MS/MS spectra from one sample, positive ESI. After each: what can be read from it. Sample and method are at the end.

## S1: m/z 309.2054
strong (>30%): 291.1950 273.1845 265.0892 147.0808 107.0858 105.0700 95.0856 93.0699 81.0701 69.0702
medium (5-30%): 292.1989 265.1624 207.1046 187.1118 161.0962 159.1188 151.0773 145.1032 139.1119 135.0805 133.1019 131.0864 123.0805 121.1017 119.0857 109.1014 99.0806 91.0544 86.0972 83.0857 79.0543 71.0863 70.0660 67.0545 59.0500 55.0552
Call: Precursor loses H2O to 291.1950, 2 H2O to 273.1845. Small ions: 133.1019 C10H13+, 131.0864 C10H11+, 121.1017 C9H13+, 119.0857 C9H11+, 109.1014 C8H13+, 107.0858 C8H11+, 105.0700 C8H9+, 95.0856 C7H11+, 93.0699 C7H9+, 91.0544 C7H7+, 86.0972 C5H12N+, 83.0857 C6H11+, 81.0701 C6H9+, 79.0543 C6H7+, 71.0863 C5H11+, 70.0660 C4H8N+, 69.0702 C5H9+, 67.0545 C5H7+, 59.0500 C3H7O+, 55.0552 C4H7+. Commonly read as 91.0544 (benzyl or tropylium), 86.0972 (leucine or isoleucine immonium), 70.0660 (proline immonium), though other structures fit. No formula scored well. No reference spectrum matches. It comes off at 3.1 min.

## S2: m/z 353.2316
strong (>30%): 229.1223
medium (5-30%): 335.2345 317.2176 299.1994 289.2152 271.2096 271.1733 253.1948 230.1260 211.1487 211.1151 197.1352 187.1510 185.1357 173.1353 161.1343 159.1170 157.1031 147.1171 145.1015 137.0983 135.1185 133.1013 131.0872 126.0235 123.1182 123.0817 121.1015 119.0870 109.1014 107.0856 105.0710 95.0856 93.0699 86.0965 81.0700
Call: Precursor loses 3 H2O to 299.1994, CH2O2 + H2O to 289.2152. Small ions: 159.1170 C12H15+, 147.1171 C11H15+, 145.1015 C11H13+, 133.1013 C10H13+, 123.0817 C8H11O+, 121.1015 C9H13+, 109.1014 C8H13+, 107.0856 C8H11+, 105.0710 C8H9+, 95.0856 C7H11+, 93.0699 C7H9+, 86.0965 C5H12N+, 81.0700 C6H9+. No formula scored well. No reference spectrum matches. It comes off at 3.1 min.

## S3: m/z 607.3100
strong (>30%): 466.2338 [C26H32N3O5+] 359.1600 [C19H23N2O5+] 344.1726 [C16H26NO7+] 343.1653 [C19H23N2O4+] 86.0965 [C5H12N+]
medium (5-30%): 607.3091 [C33H43N4O7+ (precursor)] 591.3293 589.3064 [C33H41N4O6+] 483.2443 [C31H33NO4+•] 482.2301 476.2562 [C28H34N3O4+] 467.2505 [C22H35N4O7+] 465.2256 [C28H33O6+] 464.2225 [C31H30NO3+] 360.1643 358.1591 [C15H24N3O7+] 351.2365 [C17H35O7+] 333.2268 331.1712 [C23H23O2+] 299.1431 [C22H19O+] 209.1327 [C16H17+] 180.1039 166.0874 [C9H12NO2+] 126.0235 120.0817 [C8H10N+] 72.0812 [C4H10N+] 70.0655 [C4H8N+]
weak (<5%): 494.2654 406.2181 394.2181 348.2104 341.1527 301.1579 [C22H21O+] 271.1464 215.1425 [C15H19O+] 136.0775
Call: C33H43N4O7+; most likely C33H42N4O7 as [M+H]+. No structure assigned. Likely class: Tetrapyrroles and derivatives. Estimated probability 0.75. It comes off at 3.1 min.

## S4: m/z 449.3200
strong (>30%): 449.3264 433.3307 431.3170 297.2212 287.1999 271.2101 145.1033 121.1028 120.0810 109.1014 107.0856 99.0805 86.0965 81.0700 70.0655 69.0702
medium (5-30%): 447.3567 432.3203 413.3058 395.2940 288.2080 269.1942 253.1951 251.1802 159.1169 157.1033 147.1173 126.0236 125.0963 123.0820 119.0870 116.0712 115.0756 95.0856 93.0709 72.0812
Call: Small ions: 159.1169 C12H15+, 147.1173 C11H15+, 120.0810 C8H10N+, 116.0712 C5H10NO2+, 109.1014 C8H13+, 107.0856 C8H11+, 95.0856 C7H11+, 93.0709 C7H9+, 86.0965 C5H12N+, 81.0700 C6H9+, 72.0812 C4H10N+, 70.0655 C4H8N+, 69.0702 C5H9+. Commonly read as 120.0810 (phenylalanine immonium), 86.0965 (leucine or isoleucine immonium), 70.0655 (proline immonium), though other structures fit. No formula scored well. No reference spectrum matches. It comes off at 3.1 min.

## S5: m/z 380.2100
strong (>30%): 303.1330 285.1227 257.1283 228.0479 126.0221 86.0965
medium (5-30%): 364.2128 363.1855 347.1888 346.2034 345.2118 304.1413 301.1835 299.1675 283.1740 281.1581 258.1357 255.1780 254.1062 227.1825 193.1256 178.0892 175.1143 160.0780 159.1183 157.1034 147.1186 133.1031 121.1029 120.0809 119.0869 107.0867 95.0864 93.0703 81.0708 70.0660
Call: Precursor loses NH3 to 363.1855. Small ions: 120.0809 C8H10N+, 107.0867 C8H11+, 95.0864 C7H11+, 93.0703 C7H9+, 86.0965 C5H12N+, 81.0708 C6H9+, 70.0660 C4H8N+. Commonly read as 120.0809 (phenylalanine immonium), 86.0965 (leucine or isoleucine immonium), 70.0660 (proline immonium), though other structures fit. No formula scored well. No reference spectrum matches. It comes off at 3.1 min.

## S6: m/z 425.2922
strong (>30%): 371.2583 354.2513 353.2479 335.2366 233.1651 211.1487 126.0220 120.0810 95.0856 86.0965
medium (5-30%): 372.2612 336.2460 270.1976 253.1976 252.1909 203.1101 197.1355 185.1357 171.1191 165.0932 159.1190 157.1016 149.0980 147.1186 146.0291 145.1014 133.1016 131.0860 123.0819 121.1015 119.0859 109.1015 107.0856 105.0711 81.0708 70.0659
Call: Small ions: 157.1016 C12H13+, 145.1014 C11H13+, 133.1016 C10H13+, 131.0860 C10H11+, 121.1015 C9H13+, 120.0810 C8H10N+, 119.0859 C9H11+, 109.1015 C8H13+, 107.0856 C8H11+, 105.0711 C8H9+, 95.0856 C7H11+, 86.0965 C5H12N+, 81.0708 C6H9+, 70.0659 C4H8N+. Commonly read as 120.0810 (phenylalanine immonium), 86.0965 (leucine or isoleucine immonium), though other structures fit. No formula scored well. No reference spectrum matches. It comes off at 3.1 min.

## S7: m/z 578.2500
strong (>30%): 463.2705 462.2675 337.2523 [C24H33O+] 319.2418 [C24H31+] 126.0221 [C2H8NO3S+]
medium (5-30%): 464.2798 338.2559 320.2455 241.1990 [C15H29S+] 229.1617 [C13H25OS+] 227.1788 [C17H23+] 227.1435 [C16H19O+] 225.1641 [C17H21+] 213.1642 [C16H21+] 211.1520 [C13H23S+] 209.1326 [C16H17+] 208.0674 199.1485 [C15H19+] 185.1354 [C11H21S+] 166.0889 [C6H16NO2S+] 161.1347 159.1167 [C12H15+] 157.1033 147.1190 145.1032 121.1028 120.0823 119.0870 109.1027 107.0858 [C8H11+] 95.0866 [C7H11+] 93.0700 [C7H9+] 86.0965 [C5H12N+] 81.0702 [C6H9+] 72.0817 [C4H10N+] 70.0660 [C4H8N+]
Call: [M+H-H2O]+ of C26H45NO10S2; a weak lead is 3-Sulfocholyltaurine, CC(CCC(=O)NCCS(=O)(=O)O)C1CCC2C3C(O)CC4CC(OS(=O)(=O)O)CCC4(C)C3CC(O)C12C or something close to it. Likely class: Steroids and steroid derivatives. Estimated probability 0.52. It comes off at 3.2 min.
Chance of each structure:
  3-Sulfocholyltaurine, CC(CCC(=O)NCCS(=O)(=O)O)C1CCC2C3C(O)CC4CC(OS(=O)(=O)O)CCC4(C)C3CC(O)C12C as [M+H-H2O]+ (0.20)
  CC(CCC(=O)NCCS(=O)(=O)O)C1CCC2C3C(OS(=O)(=O)O)CC4CC(O)CCC4(C)C3CC(O)C12C as [M+H-H2O]+ (0.07)
  CC(CCC(=O)NCCS(=O)(=O)O)C1CCC2C3C(O)C=C4CC(OS(=O)(=O)O)CCC4(C)C3CCC12C as [M+H]+ (0.06)
  something else (0.67)

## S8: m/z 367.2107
strong (>30%): 367.2115 [C20H31O6+ (precursor)] 349.2008 [C20H29O5+] 332.1860 331.1901 [C20H27O4+] 315.1949 303.1947 [C19H27O3+] 285.1844 [C19H25O2+] 145.1015 [C11H13+] 131.0706 [C6H11O3+] 107.0857 [C8H11+] 95.0856 [C7H11+] 81.0701 [C6H9+]
medium (5-30%): 350.1989 333.2063 304.1984 287.2047 273.1842 [C18H25O2+] 269.1901 [C19H25O+] 267.1741 [C19H23O+] 257.1897 [C18H25O+] 251.1792 [C19H23+] 239.1790 [C18H23+] 227.1831 213.1648 [C16H21+] 194.0817 159.1172 [C12H15+] 147.1172 [C11H15+] 135.1172 [C10H15+] 133.1015 [C10H13+] 126.0220 121.1014 [C9H13+] 119.0858 [C9H11+] 109.1014 [C8H13+] 105.0699 [C8H9+] 93.0700 [C7H9+] 55.0548 [C4H7+]
Call: Ion formula probably C20H31O6+. Estimated probability 0.55. It comes off at 3.2 min.

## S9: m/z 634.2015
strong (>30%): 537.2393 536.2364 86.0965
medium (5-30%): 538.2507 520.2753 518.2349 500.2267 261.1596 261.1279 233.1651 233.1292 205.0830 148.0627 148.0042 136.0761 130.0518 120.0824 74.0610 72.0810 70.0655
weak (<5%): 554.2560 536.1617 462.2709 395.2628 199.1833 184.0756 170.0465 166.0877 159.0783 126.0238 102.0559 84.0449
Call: Small ions: 86.0965 C5H12N+, 74.0610 C3H8NO+, 72.0810 C4H10N+, 70.0655 C4H8N+. Commonly read as 70.0655 (proline immonium), though other structures fit. No formula scored well. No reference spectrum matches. It comes off at 3.2 min.

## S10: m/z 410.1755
strong (>30%): 285.1591 [C17H21N2O2+] 243.1491 [C15H19N2O+]
medium (5-30%): 410.1742 [C19H28N3O5S+ (precursor)] 286.1626 244.1524 126.0222 [C2H8NO3S+]
weak (<5%): 287.1111 [C17H19O2S+] 267.1524 231.1499 [C14H19N2O+] 120.0810 116.0709 109.1025 107.0867 95.0856 86.0964 [C5H12N+] 83.0493 81.0708 70.0655
Call: Ion formula probably C19H28N3O5S+. Estimated probability 0.58. It comes off at 3.2 min.

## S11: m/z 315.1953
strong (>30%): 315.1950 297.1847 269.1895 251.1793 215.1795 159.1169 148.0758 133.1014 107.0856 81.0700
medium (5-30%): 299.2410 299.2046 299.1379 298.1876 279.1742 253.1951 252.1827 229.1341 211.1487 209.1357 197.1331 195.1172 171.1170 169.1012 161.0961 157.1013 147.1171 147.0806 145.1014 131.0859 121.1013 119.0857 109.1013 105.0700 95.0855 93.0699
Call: Precursor loses H2O to 297.1847, 2 H2O to 279.1742, CH2O2 to 269.1895, CH2O2 + H2O to 251.1793. Small ions: 171.1170 C13H15+, 169.1012 C13H13+, 159.1169 C12H15+, 157.1013 C12H13+, 147.1171 C11H15+, 145.1014 C11H13+, 133.1014 C10H13+, 131.0859 C10H11+, 121.1013 C9H13+, 119.0857 C9H11+, 109.1013 C8H13+, 107.0856 C8H11+, 105.0700 C8H9+, 95.0855 C7H11+, 93.0699 C7H9+, 81.0700 C6H9+. No formula scored well. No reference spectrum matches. It comes off at 3.2 min.

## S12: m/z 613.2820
strong (>30%): 480.2784 463.2708 462.2675 337.2521 126.0221 [C2H8NO3S+]
medium (5-30%): 516.2998 [C26H46NO7S+] 499.2917 498.2886 [C23H48NO6S2+] 481.2818 464.2686 [C22H42NO7S+] 338.2554 320.2446 319.2416 241.1950 [C18H25+] 227.1785 [C17H23+] 227.1432 [C16H19O+] 213.1638 [C16H21+] 209.1326 208.0640 [C7H14NO4S+] 199.1484 [C15H19+] 159.1168 [C12H15+]
weak (<5%): 229.1591 228.1467 225.1638 211.1483 [C16H19+] 210.1362 185.1328 [C14H17+] 183.1169 161.1323 157.1012 147.1170 145.1013 107.0856 95.0854 85.0648 81.0700
Call: [M+NH4]+ of C26H45NO10S2; a weak lead is 3-Sulfocholyltaurine, CC(CCC(=O)NCCS(=O)(=O)O)C1CCC2C3C(O)CC4CC(OS(=O)(=O)O)CCC4(C)C3CC(O)C12C or something close to it. Likely class: Steroids and steroid derivatives. Estimated probability 0.52. It comes off at 3.2 min.
Chance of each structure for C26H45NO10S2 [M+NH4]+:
  3-Sulfocholyltaurine, CC(CCC(=O)NCCS(=O)(=O)O)C1CCC2C3C(O)CC4CC(OS(=O)(=O)O)CCC4(C)C3CC(O)C12C (0.28)
  CC(CCC(=O)NCCS(=O)(=O)O)C1CCC2C3C(OS(=O)(=O)O)CC4CC(O)CCC4(C)C3CC(O)C12C (0.14)
  CC(CCC(=O)NCCS(=O)(=O)O)C1CCC2C3C(O)CC4CC(O)CCC4(C)C3CC(OS(=O)(=O)O)C12C (in silico) (0.03)
  something else (0.55)

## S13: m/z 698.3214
strong (>30%): 451.1736 450.1697
medium (5-30%): 698.3216 [C35H48N5O8S+ (precursor)] 575.2487 574.2426 [C33H36NO8+] 573.2371 [C28H37N4O7S+] 452.1700 [C25H26NO7+] 408.1587 390.1487 [C19H24N3O4S+] 325.1541 303.1697 [C17H23N2O3+] 302.1576 301.1539 299.1378 285.1580 284.1505 283.1434 271.1437 257.1644 [C16H21N2O+] 225.1386 180.1021 [C10H14NO2+]
weak (<5%): 410.1755 394.2126 378.1491 326.1583 287.1060 281.1279 274.0985 255.1487 243.1494 176.0706 134.0966 132.0810 [C9H10N+] 122.0965 108.0807 86.0965
Call: C35H48N5O8S+; most likely C35H47N5O8S as [M+H]+. No structure assigned. Likely class: Tetrapyrroles and derivatives. Estimated probability 0.85. It comes off at 3.2 min.

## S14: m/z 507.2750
strong (>30%): 507.2745 [C23H43N2O8S+ (precursor)] 382.2584 [C21H36NO5+] 221.1538 [C14H21O2+] 126.0222 [C2H8NO3S+] 85.0285 [C4H5O2+] 60.0812 [C3H10N+]
medium (5-30%): 383.2627 381.2752 [C21H37N2O4+] 378.1603 [C16H28NO7S+] 346.1687 [C16H28NO5S+] 222.1608 203.1433 [C14H19O+] 185.1328 [C14H17+] 180.1019 [C10H14NO2+] 175.1482 [C13H19+] 162.1148 161.1322 [C12H17+] 144.1021 [C7H14NO2+] 137.0966 [C9H13O+] 123.0821 121.1027 120.0813 [C8H10N+] 119.0858 [C9H11+] 111.0818 111.0454 [C6H7O2+] 107.0856 [C8H11+] 105.0711 [C8H9+] 97.0649 [C6H9O+] 95.0856 [C7H11+] 93.0701 [C7H9+] 86.0965 [C5H12N+] 81.0701 [C6H9+] 79.0552 [C6H7+] 72.0811 [C4H10N+] 70.0655 [C4H8N+] 67.0551 [C5H7+]
Call: C23H43N2O8S+; most likely C23H42N2O8S as [M+H]+. No structure assigned. Estimated probability 0.77. It comes off at 3.2 min.
Chance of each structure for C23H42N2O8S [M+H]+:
  C[N+](C)(C)CC(CC(=O)[O-])OC(=O)CCCCCCCC=CCCCC(=O)NCCS(=O)(=O)O (in silico) (0.11)
  something else (0.89)

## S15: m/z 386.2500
strong (>30%): 369.2420 315.1948 [C20H27O3+] 275.1640 [C17H23O3+] 269.1895 [C19H25O+] 165.0911 [C10H13O2+] 147.0826 107.0856 [C8H11+] 86.0965
medium (5-30%): 351.2317 333.2139 316.1978 293.1783 287.2007 [C19H27O2+] 261.1523 257.1581 251.1834 234.0831 229.1586 199.1481 [C15H19+] 180.1024 [C10H14NO2+] 173.1351 167.1090 133.1029 131.0873 126.0223 121.1027 121.0663 119.0872 116.0721 109.1025 107.0492 [C7H7O+] 105.0710 [C8H9+] 95.0857 [C7H11+] 93.0699 [C7H9+] 81.0701 [C6H9+] 70.0661
Call: Ion formula probably C20H36NO6+. Estimated probability 0.76. It comes off at 3.2 min.

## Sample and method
Organism or sample type: Mus musculus
MS platform: Q Exactive
Medium: high-fat diet
Genotype: Ldlr knockout
Health: obstructive sleep apnea model
Treatment: intermittent hypoxia and hypercapnia
Time: age 11.5 weeks
Material: feces
Method: RPLC positive mode Q Exactive
Dataset: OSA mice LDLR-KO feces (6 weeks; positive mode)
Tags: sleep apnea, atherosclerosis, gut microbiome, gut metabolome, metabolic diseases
